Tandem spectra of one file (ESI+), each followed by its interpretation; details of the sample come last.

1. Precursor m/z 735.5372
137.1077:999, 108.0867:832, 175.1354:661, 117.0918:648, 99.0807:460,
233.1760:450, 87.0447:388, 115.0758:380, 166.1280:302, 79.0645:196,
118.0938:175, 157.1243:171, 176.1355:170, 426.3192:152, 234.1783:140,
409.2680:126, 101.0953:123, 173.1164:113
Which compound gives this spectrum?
Small ions: 137.1077 C8H13N2+, 117.0918 C6H13O2+, 115.0758 C6H11O2+, 99.0807 C6H11O+, 87.0447 C4H7O2+. Observed at 497 s.

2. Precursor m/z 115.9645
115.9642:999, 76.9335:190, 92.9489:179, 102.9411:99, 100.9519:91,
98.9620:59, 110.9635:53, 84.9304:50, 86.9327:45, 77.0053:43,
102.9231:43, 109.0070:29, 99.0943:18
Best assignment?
Reads as inorganic or metal-containing ion. (p = 0.80). Observed at 498 s.

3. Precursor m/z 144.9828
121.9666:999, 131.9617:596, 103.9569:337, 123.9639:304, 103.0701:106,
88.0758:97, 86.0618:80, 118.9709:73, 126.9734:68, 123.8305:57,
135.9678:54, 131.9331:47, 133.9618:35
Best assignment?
Reads as inorganic or metal-containing ion. (p = 0.80). Observed at 498 s.

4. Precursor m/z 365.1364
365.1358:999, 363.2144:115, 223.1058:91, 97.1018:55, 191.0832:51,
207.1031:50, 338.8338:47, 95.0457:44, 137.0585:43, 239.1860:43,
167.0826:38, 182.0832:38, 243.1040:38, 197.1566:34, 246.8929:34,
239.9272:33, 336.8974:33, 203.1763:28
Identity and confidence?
Best ion formula, uncertain: C20H22NaO5+. This ion alone may not settle the call. Observed at 498 s.

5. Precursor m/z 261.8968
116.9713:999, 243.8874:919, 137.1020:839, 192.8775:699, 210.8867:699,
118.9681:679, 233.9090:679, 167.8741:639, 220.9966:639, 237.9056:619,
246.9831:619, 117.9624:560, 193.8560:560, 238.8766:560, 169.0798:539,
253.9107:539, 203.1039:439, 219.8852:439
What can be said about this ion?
Reads as inorganic or metal-containing ion. (p = 0.65). Observed at 499 s.

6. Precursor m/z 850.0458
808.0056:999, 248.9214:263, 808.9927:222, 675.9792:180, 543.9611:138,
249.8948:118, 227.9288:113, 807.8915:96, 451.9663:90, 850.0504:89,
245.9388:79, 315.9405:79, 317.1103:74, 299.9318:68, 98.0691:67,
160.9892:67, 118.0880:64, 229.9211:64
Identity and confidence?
No annotation. Observed at 502 s.

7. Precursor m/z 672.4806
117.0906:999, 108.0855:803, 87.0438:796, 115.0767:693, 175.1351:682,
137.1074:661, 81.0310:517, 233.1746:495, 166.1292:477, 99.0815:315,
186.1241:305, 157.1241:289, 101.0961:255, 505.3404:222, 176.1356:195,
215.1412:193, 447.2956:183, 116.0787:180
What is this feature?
Small ions: 137.1074 C8H13N2+, 87.0438 C4H7O2+. Observed at 503 s.

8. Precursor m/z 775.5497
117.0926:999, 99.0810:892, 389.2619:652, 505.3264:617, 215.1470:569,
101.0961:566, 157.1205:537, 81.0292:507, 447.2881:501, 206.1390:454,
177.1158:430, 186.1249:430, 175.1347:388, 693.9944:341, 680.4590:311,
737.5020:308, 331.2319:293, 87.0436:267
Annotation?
Small ions: 101.0961 C6H13O+, 99.0810 C6H11O+. Observed at 505 s.

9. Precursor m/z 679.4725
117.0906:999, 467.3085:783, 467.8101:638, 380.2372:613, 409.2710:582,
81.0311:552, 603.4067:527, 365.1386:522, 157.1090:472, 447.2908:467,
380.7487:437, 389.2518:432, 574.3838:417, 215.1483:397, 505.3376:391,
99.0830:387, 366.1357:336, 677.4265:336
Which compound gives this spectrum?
Small ions: 157.1090 C6H13N4O+. Observed at 505 s.

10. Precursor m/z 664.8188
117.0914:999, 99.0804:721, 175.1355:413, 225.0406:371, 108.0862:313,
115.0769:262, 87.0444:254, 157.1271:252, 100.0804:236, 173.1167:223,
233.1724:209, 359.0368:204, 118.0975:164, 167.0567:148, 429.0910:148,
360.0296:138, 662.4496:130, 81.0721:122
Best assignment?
Small ions: 167.0567 C6H7N4O2+, 117.0914 C6H13O2+, 87.0444 C4H7O2+. Observed at 506 s.

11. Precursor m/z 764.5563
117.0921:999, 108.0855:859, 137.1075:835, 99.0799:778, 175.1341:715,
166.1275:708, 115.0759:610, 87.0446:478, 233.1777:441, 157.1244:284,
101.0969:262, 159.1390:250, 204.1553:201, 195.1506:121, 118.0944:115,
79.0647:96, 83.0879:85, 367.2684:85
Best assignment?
Small ions: 159.1390 C9H19O2+, 137.1075 C8H13N2+, 115.0759 C6H11O2+, 101.0969 C6H13O+, 87.0446 C4H7O2+. Observed at 508 s.

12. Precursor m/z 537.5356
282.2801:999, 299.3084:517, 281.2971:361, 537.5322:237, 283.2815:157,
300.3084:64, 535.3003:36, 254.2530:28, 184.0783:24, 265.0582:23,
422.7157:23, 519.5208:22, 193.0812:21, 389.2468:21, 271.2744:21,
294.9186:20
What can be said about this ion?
C34H69N2O2+; most likely C34H68N2O2 as [M+H]+. No structure assigned. A better scan would help confirm this. (p = 0.73). Observed at 509 s.
Annotated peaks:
- m/z 281.2971 C18H37N2+
- m/z 282.2801 C18H36NO+
- m/z 537.5322 precursor
Chance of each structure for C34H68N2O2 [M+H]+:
- N-[2-(hexadecanoylamino)ethyl]hexadecanamide, CCCCCCCCCCCCCCCC(=O)NCCNC(=O)CCCCCCCCCCCCCCC, p=20%
- 2-hexyl-N-[2-(2-hexyldecanoylamino)ethyl]decanamide, CCCCCCCCC(CCCCCC)C(=O)NCCNC(=O)C(CCCCCC)CCCCCCCC, p=6%
- not listed, p=74%

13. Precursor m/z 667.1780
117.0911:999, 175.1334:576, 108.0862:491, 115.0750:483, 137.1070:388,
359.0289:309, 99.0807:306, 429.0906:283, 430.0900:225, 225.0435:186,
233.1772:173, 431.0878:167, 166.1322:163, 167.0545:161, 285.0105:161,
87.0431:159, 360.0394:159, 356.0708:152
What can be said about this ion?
Reads as siloxane background ion. A better scan would help confirm this. (p = 0.93). Observed at 509 s.

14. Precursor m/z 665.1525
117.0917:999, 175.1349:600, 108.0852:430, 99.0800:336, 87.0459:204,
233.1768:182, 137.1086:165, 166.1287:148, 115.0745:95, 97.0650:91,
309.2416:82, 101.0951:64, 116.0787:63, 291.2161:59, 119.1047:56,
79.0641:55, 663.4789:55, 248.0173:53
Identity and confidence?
Small ions: 117.0917 C6H13O2+, 97.0650 C6H9O+. Observed at 512 s.

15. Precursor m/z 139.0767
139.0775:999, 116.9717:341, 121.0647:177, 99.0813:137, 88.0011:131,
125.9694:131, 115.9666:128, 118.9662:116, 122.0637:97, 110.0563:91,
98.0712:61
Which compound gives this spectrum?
Small ions: 99.0813 C6H11O+. Observed at 513 s.

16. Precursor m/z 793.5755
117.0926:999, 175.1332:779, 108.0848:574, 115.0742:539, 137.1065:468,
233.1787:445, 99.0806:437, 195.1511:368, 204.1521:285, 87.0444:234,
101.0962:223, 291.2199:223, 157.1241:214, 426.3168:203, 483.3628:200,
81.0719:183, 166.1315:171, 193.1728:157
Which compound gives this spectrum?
Small ions: 101.0962 C6H13O+, 99.0806 C6H11O+, 87.0444 C4H7O2+. Observed at 517 s.

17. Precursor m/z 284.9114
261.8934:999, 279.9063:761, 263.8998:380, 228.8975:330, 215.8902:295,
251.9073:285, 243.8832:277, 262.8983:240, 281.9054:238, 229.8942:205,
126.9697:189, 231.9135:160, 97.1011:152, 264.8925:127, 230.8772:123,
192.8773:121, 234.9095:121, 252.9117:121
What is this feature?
Reads as inorganic or metal-containing ion. (p = 0.65). Observed at 518 s.

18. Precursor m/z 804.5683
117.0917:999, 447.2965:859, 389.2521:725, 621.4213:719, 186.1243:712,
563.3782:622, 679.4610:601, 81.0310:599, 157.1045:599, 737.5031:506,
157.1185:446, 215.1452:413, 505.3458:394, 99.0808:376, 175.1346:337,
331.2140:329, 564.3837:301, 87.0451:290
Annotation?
Small ions: 117.0917 C6H13O2+, 99.0808 C6H11O+. Observed at 519 s.

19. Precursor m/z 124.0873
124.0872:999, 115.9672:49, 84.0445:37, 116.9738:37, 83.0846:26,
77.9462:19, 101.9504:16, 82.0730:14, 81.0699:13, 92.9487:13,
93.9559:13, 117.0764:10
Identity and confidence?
Best ion formula, uncertain: C6H10N3+. Observed at 522 s.

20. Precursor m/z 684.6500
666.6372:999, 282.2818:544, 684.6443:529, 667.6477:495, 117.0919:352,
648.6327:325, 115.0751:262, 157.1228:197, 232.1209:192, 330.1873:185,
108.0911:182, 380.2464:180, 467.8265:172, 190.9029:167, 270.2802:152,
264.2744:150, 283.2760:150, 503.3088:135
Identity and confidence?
Precursor loses H2O to 666.6372. Small ions: 157.1228 C9H17O2+, 117.0919 C6H13O2+. Observed at 525 s.

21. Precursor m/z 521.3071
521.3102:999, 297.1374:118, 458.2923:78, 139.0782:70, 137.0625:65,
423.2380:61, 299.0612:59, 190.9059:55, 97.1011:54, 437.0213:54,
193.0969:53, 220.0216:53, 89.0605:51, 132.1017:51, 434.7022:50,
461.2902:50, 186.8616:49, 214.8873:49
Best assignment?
Small ions: 97.1011 C7H13+, 89.0605 C4H9O2+. Often a marker: 89.0605 (polyethylene glycol unit); isomers are possible. Observed at 525 s.

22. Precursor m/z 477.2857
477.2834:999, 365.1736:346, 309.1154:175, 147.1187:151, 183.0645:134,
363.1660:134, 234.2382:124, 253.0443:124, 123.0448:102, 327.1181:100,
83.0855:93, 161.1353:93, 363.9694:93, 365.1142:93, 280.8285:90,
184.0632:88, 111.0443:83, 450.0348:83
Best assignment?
Small ions: 123.0448 C7H7O2+, 111.0443 C6H7O2+, 83.0855 C6H11+. Observed at 526 s.

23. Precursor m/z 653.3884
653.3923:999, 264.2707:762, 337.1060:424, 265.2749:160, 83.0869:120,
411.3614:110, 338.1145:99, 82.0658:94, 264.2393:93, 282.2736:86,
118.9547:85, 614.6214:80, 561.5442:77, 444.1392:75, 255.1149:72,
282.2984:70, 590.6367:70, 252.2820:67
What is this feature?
Small ions: 82.0658 C5H8N+. Observed at 527 s.

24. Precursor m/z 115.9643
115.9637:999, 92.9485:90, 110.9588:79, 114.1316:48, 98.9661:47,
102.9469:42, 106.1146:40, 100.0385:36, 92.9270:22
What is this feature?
Reads as inorganic or metal-containing ion. (p = 0.65). Observed at 528 s.

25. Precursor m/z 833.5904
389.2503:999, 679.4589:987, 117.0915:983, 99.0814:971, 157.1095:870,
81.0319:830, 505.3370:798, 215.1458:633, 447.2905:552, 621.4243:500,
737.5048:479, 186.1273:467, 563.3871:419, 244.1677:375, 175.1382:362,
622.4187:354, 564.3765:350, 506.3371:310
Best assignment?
Small ions: 117.0915 C6H13O2+, 99.0814 C6H11O+. Observed at 530 s.

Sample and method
Species: Homo sapiens
Acquired on: maXis
Study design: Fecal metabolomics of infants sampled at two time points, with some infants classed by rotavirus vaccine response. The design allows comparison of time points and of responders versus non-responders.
Material: stool
Extract: ethanol extraction
Clinical group: rotavirus vaccine responder
Recent antibiotic use: <1 week
Study: CMI - UVA Fecal Metabolomics 10.11.2018
Keywords: CMI, GNPS, Fecal, Metabolomics
Accession: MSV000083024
